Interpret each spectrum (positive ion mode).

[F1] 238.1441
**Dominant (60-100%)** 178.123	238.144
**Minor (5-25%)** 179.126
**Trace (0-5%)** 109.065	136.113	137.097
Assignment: Likely formula C13H19NO3 ([M+H]+, ion C13H20NO3+). Estimated probability 0.77. It comes off at 4.1 min.
Assigned peaks: 178.123 C11H16NO+ loss of C2H4O2; 238.144 C13H20NO3+ precursor

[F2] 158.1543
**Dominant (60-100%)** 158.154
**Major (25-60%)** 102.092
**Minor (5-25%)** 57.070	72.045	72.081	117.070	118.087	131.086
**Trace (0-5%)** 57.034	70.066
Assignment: Likely formula C9H19NO ([M+H]+, ion C9H20NO+). Estimated probability 0.76. It comes off at 4.0 min.
Assigned peaks: 57.034 C3H5O+; 57.070 C4H9+; 70.066 C4H8N+ loss of C5H12O; 72.045 C3H6NO+ loss of C6H14; 72.081 C4H10N+ loss of C5H10O; 102.092 C5H12NO+ loss of C4H8; 158.154 C9H20NO+ precursor

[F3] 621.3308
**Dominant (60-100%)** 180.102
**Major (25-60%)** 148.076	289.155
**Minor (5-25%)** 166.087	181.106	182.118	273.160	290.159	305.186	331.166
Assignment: Tentative composition C34H45N4O7+. Estimated probability 0.65. It comes off at 4.2 min.
Assigned peaks: 148.076 C9H10NO+; 166.087 C9H12NO2+; 180.102 C10H14NO2+; 182.118 C10H16NO2+; 273.160 C16H21N2O2+; 289.155 C16H21N2O3+; 305.186 C17H25N2O3+; 331.166 C18H23N2O4+

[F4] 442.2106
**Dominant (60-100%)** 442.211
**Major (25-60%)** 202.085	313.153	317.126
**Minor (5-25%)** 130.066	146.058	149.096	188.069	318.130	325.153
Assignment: Likely formula C25H29N3O3 ([M+Na]+, ion C25H29N3NaO3+). Estimated probability 0.76. It comes off at 4.1 min.
Assigned peaks: 130.066 C9H8N+; 146.058 C7H9NNaO+; 149.096 C10H13O+; 188.069 C9H11NNaO2+; 202.085 C10H13NNaO2+; 313.153 C16H22N2NaO3+; 317.126 C18H18N2NaO2+; 325.153 C17H22N2NaO3+; 442.211 C25H29N3NaO3+ precursor

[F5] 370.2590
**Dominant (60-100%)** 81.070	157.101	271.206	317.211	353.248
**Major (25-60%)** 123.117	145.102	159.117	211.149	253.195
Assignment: Likely formula C20H32O5 ([M+NH4]+, ion C20H36NO5+). Estimated probability 0.92. It comes off at 3.9 min.
Assigned peaks: 81.070 C6H9+; 123.117 C9H15+; 145.102 C11H13+; 157.101 C12H13+; 159.117 C12H15+; 253.195 C19H25+; 271.206 C19H27O+ loss of CH9NO4; 317.211 C20H29O3+ loss of 2 H2O + NH3

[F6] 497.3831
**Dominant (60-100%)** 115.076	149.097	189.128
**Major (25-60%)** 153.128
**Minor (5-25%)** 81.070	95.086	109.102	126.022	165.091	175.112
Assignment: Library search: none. Ranked ion formulas (unconfirmed): C29H53O6+ 0.56. If right, neutral C29H52O6, [M+H]+. If C29H53O6+: fragment formulas: 189.128 C13H17O+, 175.112 C12H15O+, 165.091 C10H13O2+, 153.128 C10H17O+, 149.097 C10H13O+, 115.076 C6H11O2+, 109.102 C8H13+, 95.086 C7H11+, 81.070 C6H9+. It comes off at 4.3 min.

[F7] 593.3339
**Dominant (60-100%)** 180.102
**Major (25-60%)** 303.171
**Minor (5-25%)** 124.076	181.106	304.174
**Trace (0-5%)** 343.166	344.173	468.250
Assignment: Tentatively Urobilinogen, CCC1=C(C)C(Cc2[nH]c(Cc3[nH]c(CC4NC(=O)C(C)=C4CC)c(C)c3CCC(=O)O)c(CCC(=O)O)c2C)NC1=O (C33H44N4O6, [M+H]+). Likely class: Tetrapyrroles and derivatives. Estimated probability 0.65. It comes off at 4.3 min.
Possible structures for C33H44N4O6 [M+H]+ (probability): Urobilinogen, CCC1=C(C)C(Cc2[nH]c(Cc3[nH]c(CC4NC(=O)C(C)=C4CC)c(C)c3CCC(=O)O)c(CCC(=O)O)c2C)NC1=O (0.65); CCC1=C(C)C(Cc2[nH]c(Cc3[nH]c(CC4NC(=O)C(CC)=C4C)c(C)c3CCC(=O)O)c(CCC(=O)O)c2C)NC1=O (0.06); something else (0.29)
Assigned peaks: 124.076 C7H10NO+; 180.102 C10H14NO2+; 303.171 C17H23N2O3+; 343.166 C19H23N2O4+

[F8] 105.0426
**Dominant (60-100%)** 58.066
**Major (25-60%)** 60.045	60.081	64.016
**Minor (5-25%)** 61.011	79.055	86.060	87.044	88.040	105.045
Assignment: Ion formula C4H6N2Na+; adduct and structure open. Another ion of the same compound would help confirm this. It comes off at 4.1 min.

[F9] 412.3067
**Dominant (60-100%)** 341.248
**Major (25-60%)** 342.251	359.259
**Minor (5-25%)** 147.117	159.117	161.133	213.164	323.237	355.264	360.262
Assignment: Tentatively Norcholic acid, CC(CC(=O)O)C1CCC2C3C(O)CC4CC(O)CCC4(C)C3CC(O)C12C (C23H38O5, [M+NH4]+). Likely class: Steroids and steroid derivatives. Estimated probability 0.52. It comes off at 3.9 min.
Possible structures for C23H38O5 [M+NH4]+ (probability): Norcholic acid, CC(CC(=O)O)C1CCC2C3C(O)CC4CC(O)CCC4(C)C3CC(O)C12C (0.52); CC(CCC(=O)O)C1CCC2C1C(O)CC1C2C(O)CC2CC(O)CCC21C (0.08); CC(CCC(=O)O)C1CCC2C3C(O)CC4CC(O)CCC4C3CC(O)C12C (0.05); Noravicholic acid, CC(CC(=O)O)C1C(O)CC2C3C(O)CC4CC(O)CCC4(C)C3CCC21C (0.04); CC(CCC(=O)O)C1C(O)CC2C1CCC1C2C(O)CC2CC(O)CCC21C (0.04); something else (0.27)
Assigned peaks: 147.117 C11H15+; 159.117 C12H15+; 161.133 C12H17+; 213.164 C16H21+; 323.237 C23H31O+ loss of H11NO4; 341.248 C23H33O2+ loss of H9NO3; 359.259 C23H35O3+ loss of 2 H2O + NH3

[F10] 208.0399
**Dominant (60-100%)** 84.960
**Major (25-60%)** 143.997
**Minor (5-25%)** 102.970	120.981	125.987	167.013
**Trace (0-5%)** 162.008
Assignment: Reads as calcium adduct ion (CaC7H10N3O2+). Estimated probability 0.80. It comes off at 4.3 min.

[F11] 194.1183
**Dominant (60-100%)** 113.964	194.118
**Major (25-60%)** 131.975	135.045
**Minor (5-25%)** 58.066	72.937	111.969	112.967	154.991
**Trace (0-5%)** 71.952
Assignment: Tentative composition C11H16NO2+. Much of the strong signal is not assigned to this ion. It comes off at 4.1 min.

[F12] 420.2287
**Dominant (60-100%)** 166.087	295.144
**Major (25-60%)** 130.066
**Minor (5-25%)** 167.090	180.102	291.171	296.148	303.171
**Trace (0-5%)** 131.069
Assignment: Tentative composition C25H30N3O3+. Estimated probability 0.61. It comes off at 4.1 min.
Assigned peaks: 130.066 C9H8N+; 166.087 C9H12NO2+; 180.102 C10H14NO2+; 291.171 C16H23N2O3+; 295.144 C18H19N2O2+; 303.171 C17H23N2O3+

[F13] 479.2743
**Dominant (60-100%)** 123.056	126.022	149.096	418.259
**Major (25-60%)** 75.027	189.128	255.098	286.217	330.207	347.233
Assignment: Tentative composition C25H39N2O7+. This scan alone may not settle the call. Estimated probability 0.71. It comes off at 4.0 min.
Assigned peaks: 123.056 C6H7N2O+; 149.096 C10H13O+; 189.128 C13H17O+; 255.098 C11H15N2O5+; 286.217 C19H28NO+; 330.207 C20H28NO3+; 347.233 C20H31N2O3+; 418.259 C24H36NO5+ loss of CH3NO2

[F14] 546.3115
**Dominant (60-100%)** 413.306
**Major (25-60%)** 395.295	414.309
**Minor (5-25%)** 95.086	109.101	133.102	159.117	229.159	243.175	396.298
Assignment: Tentative composition C27H48NO8S+. It comes off at 4.2 min.

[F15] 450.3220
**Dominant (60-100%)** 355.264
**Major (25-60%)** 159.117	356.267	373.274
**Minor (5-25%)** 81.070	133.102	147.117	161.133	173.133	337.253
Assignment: Likely formula C26H40O5 ([M+NH4]+, ion C26H44NO5+). Likely class: Steroids and steroid derivatives. Estimated probability 0.84. It comes off at 3.9 min.
Possible structures for C26H40O5 [M+NH4]+ (probability): CC(=O)OC1CCC2(C)C(CC(=O)C3C2CCC2(C)C(C(C)CCC(=O)O)CCC32)C1 (0.10); CC(=O)OC1CCC2(C)C(C1)C(=O)CC1C2CCC2(C)C(C(C)CCC(=O)O)CCC12 (in silico) (0.04); something else (0.86)
Assigned peaks: 81.070 C6H9+; 133.102 C10H13+; 147.117 C11H15+; 159.117 C12H15+; 161.133 C12H17+; 173.133 C13H17+; 337.253 C24H33O+; 355.264 C24H35O2+ loss of C2H9NO3; 373.274 C24H37O3+ loss of C2H7NO2

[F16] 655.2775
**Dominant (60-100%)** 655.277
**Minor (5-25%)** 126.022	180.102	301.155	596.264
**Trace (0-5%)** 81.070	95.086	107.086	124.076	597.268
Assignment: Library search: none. No confident formula. Fragments with one fitting formula: 124.076 C7H10NO+, 107.086 C8H11+, 95.086 C7H11+, 81.070 C6H9+. It comes off at 4.4 min.

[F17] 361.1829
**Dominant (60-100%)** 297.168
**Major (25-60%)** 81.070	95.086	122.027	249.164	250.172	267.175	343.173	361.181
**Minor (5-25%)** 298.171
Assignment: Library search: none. No confident formula. Neutral losses: H2O to 343.173, CH2O2 + H2O to 297.168. Fragments with one fitting formula: 95.086 C7H11+, 81.070 C6H9+. It comes off at 4.0 min.

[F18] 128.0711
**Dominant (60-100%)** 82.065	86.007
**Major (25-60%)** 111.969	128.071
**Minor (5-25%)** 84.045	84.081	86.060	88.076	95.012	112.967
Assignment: Tentative composition C6H10NO2+. It comes off at 4.2 min.

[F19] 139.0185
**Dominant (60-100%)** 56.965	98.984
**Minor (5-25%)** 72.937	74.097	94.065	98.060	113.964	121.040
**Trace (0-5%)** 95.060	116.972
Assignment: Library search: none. No confident formula. It comes off at 3.9 min.

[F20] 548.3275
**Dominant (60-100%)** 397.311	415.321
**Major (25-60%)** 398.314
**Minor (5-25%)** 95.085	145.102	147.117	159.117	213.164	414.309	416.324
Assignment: Likely formula C27H46O8S ([M+NH4]+, ion C27H50NO8S+). It comes off at 4.3 min.

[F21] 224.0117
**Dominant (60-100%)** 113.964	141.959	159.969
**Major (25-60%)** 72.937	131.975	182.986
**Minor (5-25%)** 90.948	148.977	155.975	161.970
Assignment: Likely inorganic or metal-containing ion. Estimated probability 0.80. It comes off at 4.4 min.

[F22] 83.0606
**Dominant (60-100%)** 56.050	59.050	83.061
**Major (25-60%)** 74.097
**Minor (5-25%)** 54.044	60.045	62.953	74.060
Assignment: Ion formula C4H7N2+; adduct and structure open. It comes off at 4.2 min.

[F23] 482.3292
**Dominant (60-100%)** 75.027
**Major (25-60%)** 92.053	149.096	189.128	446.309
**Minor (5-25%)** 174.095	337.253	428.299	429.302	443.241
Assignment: Tentatively CSCCNC(=O)CCC(C)C1CCC2C3C(O)C(O)C4CC(O)CCC4(C)C3CCC12C (C27H47NO4S, [M+H]+). Likely class: Steroids and steroid derivatives. Estimated probability 0.52. It comes off at 4.4 min.
Possible structures for C27H47NO4S [M+H]+ (probability): CSCCNC(=O)CCC(C)C1CCC2C3C(O)C(O)C4CC(O)CCC4(C)C3CCC12C (0.52); CSCCNC(=O)CCC(C)C1CCC2C3C(O)CC4CC(O)CCC4(C)C3CC(O)C12C (0.17); something else (0.31)
Assigned peaks: 75.027 C3H7S+; 92.053 C3H10NS+; 149.096 C10H13O+; 174.095 C8H16NOS+; 189.128 C13H17O+; 337.253 C24H33O+; 428.299 C27H42NOS+ loss of 3 H2O; 446.309 C27H44NO2S+ loss of 2 H2O

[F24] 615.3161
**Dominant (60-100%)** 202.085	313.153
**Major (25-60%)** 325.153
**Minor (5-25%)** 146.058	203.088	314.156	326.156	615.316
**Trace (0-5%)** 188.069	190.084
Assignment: [M+Na]+ of C33H44N4O6, probably Urobilinogen, CCC1=C(C)C(Cc2[nH]c(Cc3[nH]c(CC4NC(=O)C(C)=C4CC)c(C)c3CCC(=O)O)c(CCC(=O)O)c2C)NC1=O. Likely class: Tetrapyrroles and derivatives. Estimated probability 0.73. It comes off at 4.4 min.
Possible structures for C33H44N4O6 [M+Na]+ (probability): Urobilinogen, CCC1=C(C)C(Cc2[nH]c(Cc3[nH]c(CC4NC(=O)C(C)=C4CC)c(C)c3CCC(=O)O)c(CCC(=O)O)c2C)NC1=O (0.73); CCC1=C(C)C(Cc2[nH]c(Cc3[nH]c(CC4NC(=O)C(CC)=C4C)c(C)c3CCC(=O)O)c(CCC(=O)O)c2C)NC1=O (0.08); something else (0.19)
Assigned peaks: 146.058 C7H9NNaO+; 188.069 C9H11NNaO2+; 190.084 C9H13NNaO2+; 202.085 C10H13NNaO2+; 615.316 C33H44N4NaO6+ precursor

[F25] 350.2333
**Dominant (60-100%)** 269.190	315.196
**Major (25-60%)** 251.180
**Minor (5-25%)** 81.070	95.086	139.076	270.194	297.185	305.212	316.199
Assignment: Tentatively CC(C)(O)c1ccc2c(c1)C(O)CC1C(C)(C(=O)O)CCCC21C or a related isomer (C20H28O4, [M+NH4]+). Estimated probability 0.62. It comes off at 4.0 min.
Possible structures for C20H28O4 [M+NH4]+ (probability): CC(C)(O)c1ccc2c(c1)C(O)CC1C(C)(C(=O)O)CCCC21C (0.27); CC(CO)c1ccc2c(c1)C(O)CC1C(C)(C(=O)O)CCCC21C (0.12); 1beta,7beta-Dihydroxydehydroabietic acid, CC(C)c1ccc2c(c1)C(O)CC1C(C)(C(=O)O)CCC(O)C21C (0.05); CC(C)(O)c1ccc2c(c1)CCC1C(C)(C(=O)O)CCC(O)C21C (0.03); CC(O)(CO)c1ccc2c(c1)CCC1C(C)(C(=O)O)CCCC21C (0.03); something else (0.50)
Assigned peaks: 81.070 C6H9+; 95.086 C7H11+; 139.076 C8H11O2+; 251.180 C19H23+ loss of CH9NO4; 269.190 C19H25O+ loss of CH7NO3; 297.185 C20H25O2+ loss of 2 H2O + NH3; 305.212 C19H29O3+ loss of CH3NO; 315.196 C20H27O3+ loss of H2O + NH3

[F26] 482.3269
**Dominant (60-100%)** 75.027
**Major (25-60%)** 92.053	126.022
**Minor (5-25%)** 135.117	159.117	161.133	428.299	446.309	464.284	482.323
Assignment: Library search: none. No confident formula. Fragments with one fitting formula: 161.133 C12H17+, 159.117 C12H15+, 135.117 C10H15+. It comes off at 3.9 min.

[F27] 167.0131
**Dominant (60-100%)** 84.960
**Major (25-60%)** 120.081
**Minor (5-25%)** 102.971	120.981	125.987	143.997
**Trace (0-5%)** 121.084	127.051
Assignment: Reads as calcium adduct ion (CaC5H7N2O2+). Estimated probability 0.86. It comes off at 3.9 min.

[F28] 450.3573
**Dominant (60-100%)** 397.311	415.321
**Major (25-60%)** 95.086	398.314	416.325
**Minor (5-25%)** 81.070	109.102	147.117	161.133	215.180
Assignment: Likely formula C27H44O4 ([M+NH4]+, ion C27H48NO4+). Likely class: Steroids and steroid derivatives. Estimated probability 0.88. It comes off at 4.3 min.
Possible structures for C27H44O4 [M+NH4]+ (probability): 3beta,7alpha-Dihydroxy-5-cholestenoate, CC(CCCC(C)C1CCC2C3C(O)C=C4CC(O)CCC4(C)C3CCC12C)C(=O)O (0.17); CC(CCCC(C)C1CCC2C3=CCC4CC(O)CCC4(C)C3CC(O)C21C)C(=O)O (in silico) (0.03); something else (0.80)
Assigned peaks: 81.070 C6H9+; 95.086 C7H11+; 109.102 C8H13+; 147.117 C11H15+; 161.133 C12H17+; 215.180 C16H23+; 397.311 C27H41O2+ loss of 2 H2O + NH3; 415.321 C27H43O3+ loss of H2O + NH3

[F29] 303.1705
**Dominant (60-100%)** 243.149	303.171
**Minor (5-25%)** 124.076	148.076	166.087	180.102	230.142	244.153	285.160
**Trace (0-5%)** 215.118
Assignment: Tentatively CCC1=C(C)C(=O)NC1=Cc1[nH]c(C)c(CCC(=O)O)c1C or a related isomer (C17H22N2O3, [M+H]+). Likely class: Tetrapyrroles and derivatives. Estimated probability 0.52. It comes off at 3.9 min.
Possible structures for C17H22N2O3 [M+H]+ (probability): CCC1=C(C)C(=O)NC1=Cc1[nH]c(C)c(CCC(=O)O)c1C (0.29); CCC1=C(CC)C(=Cc2[nH]cc(CCC(=O)O)c2C)NC1=O (0.05); CCC1=C(C)C(=O)NC1=Cc1cc(C)c(CCCC(=O)O)[nH]1 (0.04); something else (0.62)
Assigned peaks: 124.076 C7H10NO+; 148.076 C9H10NO+; 166.087 C9H12NO2+; 180.102 C10H14NO2+; 243.149 C15H19N2O+ loss of C2H4O2; 285.160 C17H21N2O2+ loss of H2O; 303.171 C17H23N2O3+ precursor

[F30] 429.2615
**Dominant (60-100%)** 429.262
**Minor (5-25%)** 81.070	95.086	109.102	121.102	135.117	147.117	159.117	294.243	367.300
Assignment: Likely formula C24H38O5 ([M+Na]+, ion C24H38NaO5+). Likely class: Steroids and steroid derivatives. Estimated probability 0.97. It comes off at 4.1 min.
Possible structures for C24H38O5 [M+Na]+ (probability): 3-Dehydrocholic acid, CC(CCC(=O)O)C1CCC2C3C(O)CC4CC(=O)CCC4(C)C3CC(O)C12C (0.40); CC(CCC(=O)O)C1CC(=O)C2C3CCC4CC(O)CCC4(C)C3CC(O)C12C (0.05); 3alpha,6beta,7beta-Trihydroxy-5beta-chol-22-en-24-oic Acid, CC(C=CC(=O)O)C1CCC2C3C(O)C(O)C4CC(O)CCC4(C)C3CCC12C (0.04); something else (0.51)
Assigned peaks: 81.070 C6H9+; 95.086 C7H11+; 109.102 C8H13+; 121.102 C9H13+; 135.117 C10H15+; 147.117 C11H15+; 159.117 C12H15+; 429.262 C24H38NaO5+ precursor

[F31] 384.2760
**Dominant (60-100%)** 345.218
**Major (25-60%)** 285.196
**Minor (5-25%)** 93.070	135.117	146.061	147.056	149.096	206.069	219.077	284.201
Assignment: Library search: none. No confident formula. Fragments with one fitting formula: 149.096 C10H13O+, 135.117 C10H15+, 93.070 C7H9+. It comes off at 4.4 min.

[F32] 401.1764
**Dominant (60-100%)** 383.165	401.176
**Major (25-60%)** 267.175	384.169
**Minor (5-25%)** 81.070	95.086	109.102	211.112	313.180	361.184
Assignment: Likely formula C21H30O4S ([M+Na]+, ion C21H30NaO4S+). Another ion of the same compound would help confirm this. Estimated probability 0.81. It comes off at 4.2 min.
Assigned peaks: 81.070 C6H9+; 95.086 C7H11+; 109.102 C8H13+; 267.175 C19H23O+; 361.184 C21H29O3S+ loss of HNaO; 383.165 C21H28NaO3S+ loss of H2O; 401.176 C21H30NaO4S+ precursor

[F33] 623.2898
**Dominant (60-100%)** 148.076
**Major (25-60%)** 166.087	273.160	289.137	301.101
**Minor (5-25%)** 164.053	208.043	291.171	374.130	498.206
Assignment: Tentative composition C33H43N4O6S+. Estimated probability 0.66. It comes off at 3.9 min.
Assigned peaks: 148.076 C9H10NO+; 164.053 C9H10NS+; 166.087 C9H12NO2+; 208.043 C10H10NO2S+; 273.160 C16H21N2O2+; 289.137 C16H21N2OS+; 291.171 C16H23N2O3+; 374.130 C19H22N2O4S+•; 498.206 C26H32N3O5S+

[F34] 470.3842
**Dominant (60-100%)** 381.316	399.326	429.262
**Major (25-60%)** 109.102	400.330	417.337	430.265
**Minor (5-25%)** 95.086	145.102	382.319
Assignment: Likely formula C27H48O5 ([M+NH4]+, ion C27H52NO5+). Likely class: Steroids and steroid derivatives. Estimated probability 0.99. It comes off at 4.3 min.
Possible structures for C27H48O5 [M+NH4]+ (probability): 5beta-Bufol, CC(CCCC(C)(O)CO)C1CCC2C3C(O)CC4CC(O)CCC4(C)C3CC(O)C12C (0.07); 5b-Cholestane-3a,7a,12a,23R,25-pentol, CC(CC(O)CC(C)(C)O)C1CCC2C3C(O)CC4CC(O)CCC4(C)C3CC(O)C12C (0.05); Latimerol, CC(CCCC(CO)CO)C1CCC2C3C(O)CC4CC(O)CCC4(C)C3CC(O)C12C (0.04); 5b-Cholestane-3a,7a,12a,24,25-pentol, CC(CCC(O)C(C)(C)O)C1CCC2C3C(O)CC4CC(O)CCC4(C)C3CC(O)C12C (0.03); something else (0.81)
Assigned peaks: 95.086 C7H11+; 109.102 C8H13+; 145.102 C11H13+; 381.316 C27H41O+ loss of H11NO4; 399.326 C27H43O2+ loss of H9NO3; 417.337 C27H45O3+ loss of 2 H2O + NH3

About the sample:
Organism: Mus musculus
Instrument: Q Exactive
Material: feces
Dataset: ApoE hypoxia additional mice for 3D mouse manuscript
